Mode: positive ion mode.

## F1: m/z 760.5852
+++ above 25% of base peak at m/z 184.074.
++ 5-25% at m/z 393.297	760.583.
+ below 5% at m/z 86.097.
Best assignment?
Ion C42H83NO8P+, likely [M+H]+ of C42H82NO8P; structure open. Class: Glycerophospholipids. Estimated probability 0.93. tR 18.5 min.

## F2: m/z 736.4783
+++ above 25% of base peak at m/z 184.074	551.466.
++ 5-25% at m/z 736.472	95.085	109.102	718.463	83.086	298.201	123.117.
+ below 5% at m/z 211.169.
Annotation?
Fragments with one fitting formula: 123.117 C9H15+, 95.085 C7H11+, 83.086 C6H11+. Ranked ion formulas (unconfirmed): C44H66NO8+ (score 0.33, explains 79%). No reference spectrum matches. tR 17.9 min.

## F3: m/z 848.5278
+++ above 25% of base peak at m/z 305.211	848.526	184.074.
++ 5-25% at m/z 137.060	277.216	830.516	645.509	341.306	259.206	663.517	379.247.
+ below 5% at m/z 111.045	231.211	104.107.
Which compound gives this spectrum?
Neutral losses: H2O to 830.516. Fragments with one fitting formula: 137.060 C8H9O2+. Formula: undetermined. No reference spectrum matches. tR 17.6 min.

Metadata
Source: Orbicella faveolata
Mass spectrometer: impact II
Preparation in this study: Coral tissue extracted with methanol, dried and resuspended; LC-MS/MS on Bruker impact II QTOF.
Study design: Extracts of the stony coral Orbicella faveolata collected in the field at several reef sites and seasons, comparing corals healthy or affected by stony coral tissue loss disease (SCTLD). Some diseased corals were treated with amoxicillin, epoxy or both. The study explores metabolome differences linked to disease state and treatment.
Setting: Sand
Material: coral tissue extract
Treatment: amoxicillin
Health: healthy (SCTLD absent)
Time: Fall
Data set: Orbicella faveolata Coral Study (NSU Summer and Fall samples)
